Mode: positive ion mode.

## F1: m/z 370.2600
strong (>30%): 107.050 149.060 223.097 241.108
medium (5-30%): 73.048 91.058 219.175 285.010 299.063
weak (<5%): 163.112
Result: Ion formula C20H36NO5+; adduct and structure open. Some main peaks are unassigned, so the spectrum may be mixed. RT = 19.5 min

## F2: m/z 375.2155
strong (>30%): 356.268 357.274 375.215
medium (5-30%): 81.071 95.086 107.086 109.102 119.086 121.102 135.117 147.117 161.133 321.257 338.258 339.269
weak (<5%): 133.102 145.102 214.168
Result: Ion formula C20H32NaO5+; adduct and structure open. Another ion of the same compound would help confirm this. Some main peaks are unassigned, so the spectrum may be mixed. RT = 19.5 min

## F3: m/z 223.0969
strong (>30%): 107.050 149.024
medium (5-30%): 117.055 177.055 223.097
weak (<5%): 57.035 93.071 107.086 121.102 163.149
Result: C12H15O4+; most likely C12H14O4 as [M+H]+. No structure assigned. Estimated probability 0.89. RT = 19.5 min.
Assigned peaks: 223.097 = precursor; 177.055 = C10H9O3+ (C2H6O lost); 149.024 = C8H5O3+ (C4H10O lost); 117.055 = C5H9O3+; 107.050 = C7H7O+; 57.035 = C3H5O+

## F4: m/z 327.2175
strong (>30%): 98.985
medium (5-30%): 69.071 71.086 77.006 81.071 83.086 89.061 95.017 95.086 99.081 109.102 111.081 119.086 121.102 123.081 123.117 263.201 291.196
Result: Ion formula probably C18H31O5+. Estimated probability 0.63. RT = 19.6 min.
Assigned peaks: 291.196 = C18H27O3+ (2 H2O lost); 263.201 = C17H27O2+ (CH2O2 + H2O lost); 123.117 = C9H15+; 123.081 = C8H11O+; 121.102 = C9H13+; 119.086 = C9H11+; 111.081 = C7H11O+; 109.102 = C8H13+; 99.081 = C6H11O+; 95.086 = C7H11+; 83.086 = C6H11+; 81.071 = C6H9+; 71.086 = C5H11+; 69.071 = C5H9+

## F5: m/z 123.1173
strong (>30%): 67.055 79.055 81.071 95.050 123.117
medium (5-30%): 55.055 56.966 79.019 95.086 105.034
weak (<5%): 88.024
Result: Ion formula probably C9H15+. A better scan would help confirm this. Estimated probability 0.89. RT = 19.6 min.
Assigned peaks: 123.117 = precursor; 95.086 = C7H11+ (C2H4 lost); 81.071 = C6H9+ (C3H6 lost); 79.055 = C6H7+ (C3H8 lost); 67.055 = C5H7+ (C4H8 lost); 55.055 = C4H7+ (C5H8 lost)

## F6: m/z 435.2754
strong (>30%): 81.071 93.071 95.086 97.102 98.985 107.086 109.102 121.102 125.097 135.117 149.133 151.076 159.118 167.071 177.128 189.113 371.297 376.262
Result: Ion formula probably C25H39O6+. Estimated probability 0.59. RT = 19.6 min.
Assigned peaks: 376.262 = C23H36O4+•; 189.113 = C9H17O4+; 177.128 = C12H17O+; 167.071 = C9H11O3+; 159.118 = C12H15+; 151.076 = C9H11O2+; 149.133 = C11H17+; 135.117 = C10H15+; 125.097 = C8H13O+; 121.102 = C9H13+; 109.102 = C8H13+; 107.086 = C8H11+; 97.102 = C7H13+; 95.086 = C7H11+; 93.071 = C7H9+; 81.071 = C6H9+

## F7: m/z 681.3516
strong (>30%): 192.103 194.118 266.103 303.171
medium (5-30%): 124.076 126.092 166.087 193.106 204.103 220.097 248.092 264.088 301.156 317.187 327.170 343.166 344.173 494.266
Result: Small ions: 126.092 C7H12NO+, 124.076 C7H10NO+. Formula: undetermined. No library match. RT = 19.6 min

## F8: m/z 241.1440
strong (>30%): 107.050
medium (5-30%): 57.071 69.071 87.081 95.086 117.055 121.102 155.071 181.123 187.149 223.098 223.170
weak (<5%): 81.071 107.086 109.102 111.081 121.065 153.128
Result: C13H21O4+; most likely C13H20O4 as [M+H]+. No structure assigned. Estimated probability 0.82. RT = 19.6 min.
Assigned peaks: 181.123 = C11H17O2+ (C2H4O2 lost); 155.071 = C8H11O3+ (C5H10O lost); 121.102 = C9H13+; 117.055 = C5H9O3+; 107.050 = C7H7O+; 95.086 = C7H11+; 87.081 = C5H11O+; 81.071 = C6H9+; 69.071 = C5H9+; 57.071 = C4H9+

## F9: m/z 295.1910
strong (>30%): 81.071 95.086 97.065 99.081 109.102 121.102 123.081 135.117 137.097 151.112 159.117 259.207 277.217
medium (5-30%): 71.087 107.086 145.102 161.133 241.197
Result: Ion formula probably C17H27O4+. Estimated probability 0.73. RT = 19.6 min.
Assigned peaks: 161.133 = C12H17+; 159.117 = C12H15+; 151.112 = C10H15O+; 145.102 = C11H13+; 137.097 = C9H13O+; 135.117 = C10H15+; 123.081 = C8H11O+; 121.102 = C9H13+; 109.102 = C8H13+; 107.086 = C8H11+; 99.081 = C6H11O+; 97.065 = C6H9O+; 95.086 = C7H11+; 81.071 = C6H9+; 71.087 = C5H11+

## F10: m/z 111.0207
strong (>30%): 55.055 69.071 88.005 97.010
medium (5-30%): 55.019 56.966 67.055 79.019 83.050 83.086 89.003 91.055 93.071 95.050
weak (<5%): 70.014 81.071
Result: Small ions: 55.019 C3H3O+. Formula: undetermined. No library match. RT = 19.6 min

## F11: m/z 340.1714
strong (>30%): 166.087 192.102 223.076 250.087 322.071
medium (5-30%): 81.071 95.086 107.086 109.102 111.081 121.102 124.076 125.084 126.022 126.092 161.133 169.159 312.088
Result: Small ions: 169.159 C11H21O+, 161.133 C12H17+, 126.092 C7H12NO+, 124.076 C7H10NO+, 121.102 C9H13+, 111.081 C7H11O+, 109.102 C8H13+, 107.086 C8H11+, 95.086 C7H11+, 81.071 C6H9+. Formula: undetermined. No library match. RT = 19.6 min

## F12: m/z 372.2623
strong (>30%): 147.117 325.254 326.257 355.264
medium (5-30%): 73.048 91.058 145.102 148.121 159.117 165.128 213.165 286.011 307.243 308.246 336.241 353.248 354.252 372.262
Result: Ion formula probably C24H35O3+. What was isolated is the M+1 isotope of that ion. RT = 19.7 min

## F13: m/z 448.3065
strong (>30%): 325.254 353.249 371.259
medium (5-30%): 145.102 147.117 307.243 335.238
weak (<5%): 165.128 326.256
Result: C26H42NO5+; most likely C26H38O5 as [M+NH4]+. No structure assigned. Class: Steroids and steroid derivatives. Estimated probability 0.85. RT = 19.7 min.
Assigned peaks: 371.259 = C24H35O3+ (C2H7NO2 lost); 353.249 = C24H33O2+ (C2H9NO3 lost); 335.238 = C24H31O+; 325.254 = C23H33O+; 307.243 = C23H31+; 165.128 = C11H17O+; 147.117 = C11H15+; 145.102 = C11H13+

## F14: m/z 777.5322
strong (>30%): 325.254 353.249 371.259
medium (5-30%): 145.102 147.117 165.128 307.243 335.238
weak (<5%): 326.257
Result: Ion formula probably C48H73O8+. Estimated probability 0.90. RT = 19.7 min.
Assigned peaks: 371.259 = C24H35O3+; 353.249 = C24H33O2+; 335.238 = C24H31O+; 325.254 = C23H33O+; 307.243 = C23H31+; 165.128 = C11H17O+; 147.117 = C11H15+; 145.102 = C11H13+

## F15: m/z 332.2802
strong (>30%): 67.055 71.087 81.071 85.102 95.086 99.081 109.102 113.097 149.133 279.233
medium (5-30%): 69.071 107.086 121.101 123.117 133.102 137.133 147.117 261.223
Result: C18H38NO4+; most likely C18H34O4 as [M+NH4]+. No structure assigned. Estimated probability 0.98. RT = 19.7 min.
Assigned peaks: 279.233 = C18H31O2+ (2 H2O + NH3 lost); 261.223 = C18H29O+ (H9NO3 lost); 149.133 = C11H17+; 147.117 = C11H15+; 137.133 = C10H17+; 133.102 = C10H13+; 123.117 = C9H15+; 121.101 = C9H13+; 113.097 = C7H13O+; 109.102 = C8H13+; 107.086 = C8H11+; 99.081 = C6H11O+; 95.086 = C7H11+; 85.102 = C6H13+; 81.071 = C6H9+; 71.087 = C5H11+; 69.071 = C5H9+; 67.055 = C5H7+

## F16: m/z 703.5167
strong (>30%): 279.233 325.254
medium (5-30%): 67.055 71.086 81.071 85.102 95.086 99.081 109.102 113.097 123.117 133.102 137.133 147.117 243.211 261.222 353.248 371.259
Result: Tentative formulas, best first: C42H71O8+, score 0.80. If right, neutral C42H70O8, [M+H]+. If C42H71O8+: assigned ions: 371.259 C24H35O3+, 353.248 C24H33O2+, 325.254 C23H33O+, 279.233 C18H31O2+, 261.222 C18H29O+, 243.211 C18H27+, 147.117 C11H15+, 137.133 C10H17+, 133.102 C10H13+, 123.117 C9H15+, 113.097 C7H13O+, 109.102 C8H13+, 99.081 C6H11O+, 95.086 C7H11+, 85.102 C6H13+, 81.071 C6H9+, 71.086 C5H11+, 67.055 C5H7+. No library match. RT = 19.7 min

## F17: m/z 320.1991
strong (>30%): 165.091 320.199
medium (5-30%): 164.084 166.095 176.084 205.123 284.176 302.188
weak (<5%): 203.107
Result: Tentative formulas, best first: C15H31NO4P+, score 0.86. If right, neutral C15H30NO4P, [M+H]+. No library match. RT = 19.7 min

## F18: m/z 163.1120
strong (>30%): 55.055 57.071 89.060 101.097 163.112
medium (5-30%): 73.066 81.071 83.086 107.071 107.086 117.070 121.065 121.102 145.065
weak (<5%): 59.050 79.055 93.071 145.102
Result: Ion formula C11H15O+; adduct and structure open. Estimated probability 0.97. RT = 19.8 min.
Assigned peaks: 163.112 = precursor; 121.102 = C9H13+ (C2H2O lost); 121.065 = C8H9O+ (C3H6 lost); 117.070 = C9H9+ (C2H6O lost); 107.086 = C8H11+ (C3H4O lost); 83.086 = C6H11+ (C5H4O lost); 81.071 = C6H9+ (C5H6O lost); 79.055 = C6H7+ (C5H8O lost); 73.066 = C4H9O+ (C7H6 lost); 59.050 = C3H7O+; 57.071 = C4H9+; 55.055 = C4H7+

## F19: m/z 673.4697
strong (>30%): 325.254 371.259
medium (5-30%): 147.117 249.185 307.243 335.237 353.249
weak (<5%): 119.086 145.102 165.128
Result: Ion formula probably C40H65O8+. Estimated probability 0.61. RT = 19.8 min.
Assigned peaks: 371.259 = C24H35O3+; 353.249 = C24H33O2+; 335.237 = C24H31O+; 325.254 = C23H33O+; 307.243 = C23H31+; 165.128 = C11H17O+; 147.117 = C11H15+

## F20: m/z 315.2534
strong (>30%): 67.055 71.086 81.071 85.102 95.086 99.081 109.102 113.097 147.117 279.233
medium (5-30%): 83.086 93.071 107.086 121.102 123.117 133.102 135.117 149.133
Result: C18H35O4+; most likely C18H34O4 as [M+H]+. No structure assigned. Class: Fatty Acyls. Estimated probability 0.93. RT = 19.8 min.
Assigned peaks: 279.233 = C18H31O2+ (2 H2O lost); 149.133 = C11H17+; 147.117 = C11H15+; 135.117 = C10H15+; 133.102 = C10H13+; 123.117 = C9H15+; 121.102 = C9H13+; 113.097 = C7H13O+; 109.102 = C8H13+; 107.086 = C8H11+; 99.081 = C6H11O+; 95.086 = C7H11+; 93.071 = C7H9+; 85.102 = C6H13+; 83.086 = C6H11+; 81.071 = C6H9+; 71.086 = C5H11+; 67.055 = C5H7+

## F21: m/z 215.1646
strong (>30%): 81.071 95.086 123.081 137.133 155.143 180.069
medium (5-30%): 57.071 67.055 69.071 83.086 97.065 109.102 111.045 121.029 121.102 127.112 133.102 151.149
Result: C12H23O3+; most likely C12H22O3 as [M+H]+. No structure assigned. Estimated probability 0.91. RT = 19.8 min.
Assigned peaks: 155.143 = C10H19O+ (C2H4O2 lost); 151.149 = C11H19+ (CH2O2 + H2O lost); 137.133 = C10H17+ (C2H6O3 lost); 133.102 = C10H13+ (C2H10O3 lost); 127.112 = C8H15O+ (C4H8O2 lost); 121.102 = C9H13+ (C3H10O3 lost); 111.045 = C6H7O2+; 109.102 = C8H13+; 97.065 = C6H9O+; 95.086 = C7H11+; 83.086 = C6H11+; 81.071 = C6H9+; 69.071 = C5H9+; 67.055 = C5H7+; 57.071 = C4H9+

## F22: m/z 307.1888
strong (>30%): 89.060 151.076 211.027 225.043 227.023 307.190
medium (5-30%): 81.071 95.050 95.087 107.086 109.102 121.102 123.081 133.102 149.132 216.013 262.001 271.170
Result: Ion formula C16H28NaO4+; adduct and structure open. Another ion of the same compound would help confirm this. RT = 19.8 min

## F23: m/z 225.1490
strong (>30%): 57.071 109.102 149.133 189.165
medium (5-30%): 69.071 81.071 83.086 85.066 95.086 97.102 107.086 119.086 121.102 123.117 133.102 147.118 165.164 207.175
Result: C13H21O3+; most likely C13H20O3 as [M+H]+. No structure assigned. Estimated probability 0.75. RT = 19.8 min.
Assigned peaks: 149.133 = C11H17+ (C2H4O3 lost); 147.118 = C11H15+ (C2H6O3 lost); 133.102 = C10H13+ (C3H8O3 lost); 123.117 = C9H15+; 121.102 = C9H13+; 119.086 = C9H11+; 109.102 = C8H13+; 107.086 = C8H11+; 97.102 = C7H13+; 95.086 = C7H11+; 85.066 = C5H9O+; 83.086 = C6H11+; 81.071 = C6H9+; 69.071 = C5H9+; 57.071 = C4H9+

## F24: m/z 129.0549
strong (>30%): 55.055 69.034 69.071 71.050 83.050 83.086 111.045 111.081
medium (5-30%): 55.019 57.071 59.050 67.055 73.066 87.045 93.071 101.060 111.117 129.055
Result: C6H9O3+; most likely C6H8O3 as [M+H]+. No structure assigned. Estimated probability 0.82. RT = 19.8 min.
Assigned peaks: 129.055 = precursor; 111.045 = C6H7O2+ (H2O lost); 101.060 = C5H9O2+ (CO lost); 87.045 = C4H7O2+ (C2H2O lost); 83.050 = C5H7O+ (CH2O2 lost); 73.066 = C4H9O+ (C2O2 lost); 71.050 = C4H7O+ (C2H2O2 lost); 69.034 = C4H5O+ (C2H4O2 lost); 67.055 = C5H7+ (CH2O3 lost); 59.050 = C3H7O+ (C3H2O2 lost); 57.071 = C4H9+ (C2O3 lost); 55.055 = C4H7+ (C2H2O3 lost); 55.019 = C3H3O+ (C3H6O2 lost)

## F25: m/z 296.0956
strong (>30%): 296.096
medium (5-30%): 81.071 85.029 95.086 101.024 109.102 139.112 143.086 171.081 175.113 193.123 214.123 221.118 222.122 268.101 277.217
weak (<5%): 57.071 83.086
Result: Neutral losses: CO to 268.101. Tentative formulas, best first: C14H18NO4S+, score 0.89. If right, neutral C14H17NO4S, [M+H]+. If C14H18NO4S+: fragments: 268.101 C13H18NO3S+, 221.118 C13H17O3+, 214.123 C14H16NO+, 193.123 C12H17O2+, 175.113 C12H15O+, 171.081 C12H11O+, 143.086 C11H11+, 139.112 C9H15O+, 109.102 C8H13+, 101.024 C4H5O3+, 95.086 C7H11+, 85.029 C4H5O2+, 83.086 C6H11+, 81.071 C6H9+, 57.071 C4H9+. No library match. RT = 19.8 min

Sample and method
Organism: Mus musculus
MS platform: Q-Exactive
Study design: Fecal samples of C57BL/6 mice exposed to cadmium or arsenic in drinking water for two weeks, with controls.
Medium: drinking water
Time: 2 weeks exposure
Method: nanoLC Q-Exactive positive DDA
Strain: C57BL/6
Material: feces
Data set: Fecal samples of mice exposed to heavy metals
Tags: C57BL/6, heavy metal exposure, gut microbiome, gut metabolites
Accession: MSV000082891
